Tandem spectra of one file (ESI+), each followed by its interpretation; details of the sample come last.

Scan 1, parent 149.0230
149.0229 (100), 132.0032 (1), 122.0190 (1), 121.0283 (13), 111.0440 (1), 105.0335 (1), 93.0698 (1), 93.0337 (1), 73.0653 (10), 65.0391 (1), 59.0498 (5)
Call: Composition C8H5O3+; not identified further. A better scan would help confirm this. (p = 0.98). RT 449 s.
Assigned peaks: 149.0229 C8H5O3+ precursor; 121.0283 C7H5O2+ loss of CO; 105.0335 C7H5O+ loss of CO2; 93.0337 C6H5O+ loss of C2O2; 65.0391 C5H5+ loss of C3O3

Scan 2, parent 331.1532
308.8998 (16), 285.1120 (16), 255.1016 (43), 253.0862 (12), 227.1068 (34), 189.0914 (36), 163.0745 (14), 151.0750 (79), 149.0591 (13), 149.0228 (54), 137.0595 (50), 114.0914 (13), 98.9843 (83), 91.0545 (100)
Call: Mass differences fit C2H6O to 285.1120. Low-mass fragments fit 114.0914 C6H12NO+, 91.0545 C7H7+. RT 449 s.

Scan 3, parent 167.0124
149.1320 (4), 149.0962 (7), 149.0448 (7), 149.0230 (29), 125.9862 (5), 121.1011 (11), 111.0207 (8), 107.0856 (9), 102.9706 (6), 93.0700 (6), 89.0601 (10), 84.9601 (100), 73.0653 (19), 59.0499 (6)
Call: Likely inorganic or metal-containing ion. A better scan would help confirm this. (p = 0.78). RT 453 s.

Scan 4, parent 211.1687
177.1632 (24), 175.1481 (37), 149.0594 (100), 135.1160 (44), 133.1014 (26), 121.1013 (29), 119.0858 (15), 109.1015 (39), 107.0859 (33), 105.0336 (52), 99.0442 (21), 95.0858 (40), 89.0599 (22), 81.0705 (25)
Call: Ion C13H23O2+, likely [M+H]+ of C13H22O2; structure open. A better scan would help confirm this. (p = 0.91). RT 453 s.
Assigned peaks: 175.1481 C13H19+ loss of 2 H2O; 135.1160 C10H15+ loss of C3H8O2; 133.1014 C10H13+ loss of C3H10O2; 121.1013 C9H13+ loss of C4H10O2; 109.1015 C8H13+; 107.0859 C8H11+; 99.0442 C5H7O2+; 95.0858 C7H11+; 81.0705 C6H9+

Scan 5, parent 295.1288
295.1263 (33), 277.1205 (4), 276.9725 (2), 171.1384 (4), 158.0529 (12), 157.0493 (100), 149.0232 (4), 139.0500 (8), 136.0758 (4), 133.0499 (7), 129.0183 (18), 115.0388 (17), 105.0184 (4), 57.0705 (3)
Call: Ranked ion formulas (unconfirmed): C12H24O6P+ (66% of fragment height); C14H19N2O5+ (69% of fragment height). The first would be C12H23O6P as [M+H]+. Assuming C12H24O6P+: fragments: 277.1205 C12H22O5P+, 115.0388 C5H7O3+. RT 456 s.

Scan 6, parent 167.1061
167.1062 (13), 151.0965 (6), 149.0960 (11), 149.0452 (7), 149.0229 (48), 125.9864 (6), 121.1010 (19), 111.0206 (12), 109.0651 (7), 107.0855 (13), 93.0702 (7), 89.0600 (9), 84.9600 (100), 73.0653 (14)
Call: Ion C10H15O2+, likely [M+H]+ of C10H14O2; structure open. Much of the strong signal is not assigned to this ion. RT 457 s.

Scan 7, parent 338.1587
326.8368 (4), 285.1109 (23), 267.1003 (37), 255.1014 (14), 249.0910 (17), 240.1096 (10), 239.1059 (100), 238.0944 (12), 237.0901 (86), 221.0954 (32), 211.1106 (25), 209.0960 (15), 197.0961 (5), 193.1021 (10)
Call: Ion C17H24NO6+, likely [M+NH4]+ of C17H20O6; structure open. (p = 0.87). RT 457 s.
Assigned peaks: 285.1109 C17H17O4+ loss of 2 H2O + NH3; 267.1003 C17H15O3+ loss of H9NO3; 255.1014 C16H15O3+ loss of CH9NO3; 249.0910 C17H13O2+ loss of H11NO4; 239.1059 C16H15O2+ loss of CH9NO4; 237.0901 C16H13O2+; 221.0954 C16H13O+; 211.1106 C15H15O+; 209.0960 C15H13O+; 197.0961 C14H13O+

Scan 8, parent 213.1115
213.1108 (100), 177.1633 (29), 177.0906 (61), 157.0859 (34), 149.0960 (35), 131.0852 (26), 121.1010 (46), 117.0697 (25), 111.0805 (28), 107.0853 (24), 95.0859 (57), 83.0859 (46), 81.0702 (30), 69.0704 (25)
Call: Tentatively 8-oxo-8-prop-2-ynoxyoctanoic acid, C#CCOC(=O)CCCCCCC(=O)O (C11H16O4, [M+H]+). (p = 0.64). RT 457 s.
Assigned peaks: 213.1108 C11H17O4+ precursor; 177.0906 C11H13O2+ loss of 2 H2O; 157.0859 C8H13O3+ loss of C3H4O; 149.0960 C10H13O+ loss of CH2O2 + H2O; 131.0852 C10H11+ loss of CH6O4; 121.1010 C9H13+ loss of C2H4O4; 117.0697 C9H9+ loss of C2H8O4; 111.0805 C7H11O+; 107.0853 C8H11+; 95.0859 C7H11+; 83.0859 C6H11+; 81.0702 C6H9+; 69.0704 C5H9+
Structure candidates for C11H16O4 [M+H]+, most likely first: 8-oxo-8-prop-2-ynoxyoctanoic acid, C#CCOC(=O)CCCCCCC(=O)O 0.64; none of these 0.36

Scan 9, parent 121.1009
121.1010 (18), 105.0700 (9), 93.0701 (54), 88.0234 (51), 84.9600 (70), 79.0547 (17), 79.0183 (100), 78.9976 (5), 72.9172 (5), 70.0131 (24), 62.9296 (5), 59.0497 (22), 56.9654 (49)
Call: Composition C9H13+; not identified further. A better scan would help confirm this. Much of the strong signal is not assigned to this ion. RT 457 s.

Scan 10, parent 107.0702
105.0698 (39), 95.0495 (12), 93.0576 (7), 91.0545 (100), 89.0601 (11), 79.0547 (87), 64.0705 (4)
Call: Composition C4H11O3+; not identified further. A better scan would help confirm this. Much of the strong signal is not assigned to this ion. RT 458 s.

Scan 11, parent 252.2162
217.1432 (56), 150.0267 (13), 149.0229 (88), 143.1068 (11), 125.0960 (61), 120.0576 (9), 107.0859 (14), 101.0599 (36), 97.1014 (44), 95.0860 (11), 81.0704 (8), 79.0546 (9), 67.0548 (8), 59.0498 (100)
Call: Unassigned. RT 458 s.

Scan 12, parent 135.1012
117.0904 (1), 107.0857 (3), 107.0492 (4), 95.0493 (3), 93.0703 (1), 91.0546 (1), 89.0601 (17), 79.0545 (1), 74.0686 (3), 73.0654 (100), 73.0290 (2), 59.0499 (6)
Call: [M+H]+ of C6H14O3, probably 2-(2-Ethoxyethoxy)ethanol, CCOCCOCCO. Likely class: Organooxygen compounds. (p = 0.80). RT 461 s.
Assigned peaks: 89.0601 C4H9O2+ loss of C2H6O; 73.0654 C4H9O+ loss of C2H6O2; 59.0499 C3H7O+ loss of C3H8O2
Structure candidates for C6H14O3 [M+H]+, most likely first: 2-(2-Ethoxyethoxy)ethanol, CCOCCOCCO 0.80; none of these 0.20

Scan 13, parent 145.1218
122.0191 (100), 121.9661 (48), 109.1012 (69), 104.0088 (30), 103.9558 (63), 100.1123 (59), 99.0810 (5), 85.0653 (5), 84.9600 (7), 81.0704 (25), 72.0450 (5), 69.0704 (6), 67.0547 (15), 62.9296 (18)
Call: Ion C8H17O2+, likely [M+H]+ of C8H16O2; structure open. Much of the strong signal is not assigned to this ion. RT 462 s.

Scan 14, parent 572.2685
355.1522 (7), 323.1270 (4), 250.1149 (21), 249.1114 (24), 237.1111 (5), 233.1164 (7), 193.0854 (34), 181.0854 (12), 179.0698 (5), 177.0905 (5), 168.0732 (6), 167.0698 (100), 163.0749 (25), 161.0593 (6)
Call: Tentatively Ssioriside, COc1cc(CC(CO)C(COC2OCC(O)C(O)C2O)Cc2cc(OC)c(O)c(OC)c2)cc(OC)c1O or a related isomer (C27H38O12, [M+NH4]+). Likely class: Lignan glycosides. (p = 0.67). RT 462 s.
Assigned peaks: 249.1114 C14H17O4+; 237.1111 C13H17O4+; 233.1164 C14H17O3+; 193.0854 C11H13O3+; 181.0854 C10H13O3+; 179.0698 C10H11O3+; 177.0905 C11H13O2+; 167.0698 C9H11O3+; 163.0749 C10H11O2+; 161.0593 C10H9O2+
Structure candidates for C27H38O12 [M+NH4]+, most likely first: Ssioriside, COc1cc(CC(CO)C(COC2OCC(O)C(O)C2O)Cc2cc(OC)c(O)c(OC)c2)cc(OC)c1O 0.67; none of these 0.33

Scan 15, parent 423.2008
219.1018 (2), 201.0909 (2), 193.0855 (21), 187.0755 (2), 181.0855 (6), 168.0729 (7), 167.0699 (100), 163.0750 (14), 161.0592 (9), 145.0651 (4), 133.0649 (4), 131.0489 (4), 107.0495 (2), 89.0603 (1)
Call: Tentatively 5,5'-Dimethoxysecoisolariciresinol, COc1cc(CC(CO)C(CO)Cc2cc(OC)c(O)c(OC)c2)cc(OC)c1O (C22H30O8, [M+H]+). Likely class: Dibenzylbutane lignans. (p = 0.55). RT 462 s.
Assigned peaks: 193.0855 C11H13O3+; 181.0855 C10H13O3+; 167.0699 C9H11O3+; 163.0750 C10H11O2+; 161.0592 C10H9O2+; 145.0651 C10H9O+; 133.0649 C9H9O+; 131.0489 C9H7O+
Structure candidates for C22H30O8 [M+H]+, most likely first: 5,5'-Dimethoxysecoisolariciresinol, COc1cc(CC(CO)C(CO)Cc2cc(OC)c(O)c(OC)c2)cc(OC)c1O 0.55; COc1cc(CC(O)C(O)CC(O)CCc2cc(OC)c(O)c(OC)c2)ccc1O 0.04; none of these 0.41

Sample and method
The study covers: Bacteria, Fungi
Mass spectrometer: Q Exactive Plus
Preparation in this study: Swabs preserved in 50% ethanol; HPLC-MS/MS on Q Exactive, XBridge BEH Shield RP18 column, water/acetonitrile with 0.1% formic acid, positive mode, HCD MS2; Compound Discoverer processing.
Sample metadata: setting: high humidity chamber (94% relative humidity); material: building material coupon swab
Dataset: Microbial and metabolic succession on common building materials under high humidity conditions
Tags: metabolomics, built environment
